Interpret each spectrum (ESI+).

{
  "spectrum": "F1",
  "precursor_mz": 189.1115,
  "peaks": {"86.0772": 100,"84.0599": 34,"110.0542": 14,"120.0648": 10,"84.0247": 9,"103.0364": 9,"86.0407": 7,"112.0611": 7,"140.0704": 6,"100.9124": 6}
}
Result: By mass alone: 120.0648 C4H10NO3+. RT = 56 s

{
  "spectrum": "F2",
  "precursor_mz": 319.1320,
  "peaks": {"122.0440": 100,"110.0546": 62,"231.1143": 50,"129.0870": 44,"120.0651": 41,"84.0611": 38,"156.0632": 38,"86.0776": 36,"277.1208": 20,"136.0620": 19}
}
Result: Mass differences fit C2H2O to 277.1208. By mass alone: 120.0651 C4H10NO3+. RT = 143 s

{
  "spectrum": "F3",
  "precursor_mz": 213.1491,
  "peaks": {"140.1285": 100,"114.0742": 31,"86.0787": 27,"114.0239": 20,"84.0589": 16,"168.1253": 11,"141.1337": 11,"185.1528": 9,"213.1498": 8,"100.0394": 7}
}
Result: Unknown. RT = 176 s

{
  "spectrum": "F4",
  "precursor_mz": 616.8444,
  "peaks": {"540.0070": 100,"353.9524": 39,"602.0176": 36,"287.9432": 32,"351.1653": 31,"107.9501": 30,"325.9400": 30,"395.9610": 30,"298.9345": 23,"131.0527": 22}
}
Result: Likely inorganic or metal-containing ion. Estimated probability 0.65. RT = 307 s

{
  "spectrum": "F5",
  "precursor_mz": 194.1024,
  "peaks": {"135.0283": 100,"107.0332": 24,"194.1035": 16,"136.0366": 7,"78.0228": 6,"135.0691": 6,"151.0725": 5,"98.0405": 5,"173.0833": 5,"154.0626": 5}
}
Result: Mass differences fit C3H9N to 135.0283. By mass alone: 107.0332 C3H7O4+. RT = 364 s

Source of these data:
Instrument: maXis
Medium: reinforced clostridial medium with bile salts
Run type: medium control
Strain: Lachnospiraceae sp. ICM7
Method: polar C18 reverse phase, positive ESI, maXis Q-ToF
Extract: methanol
Time: 72 h anaerobic incubation
Dataset: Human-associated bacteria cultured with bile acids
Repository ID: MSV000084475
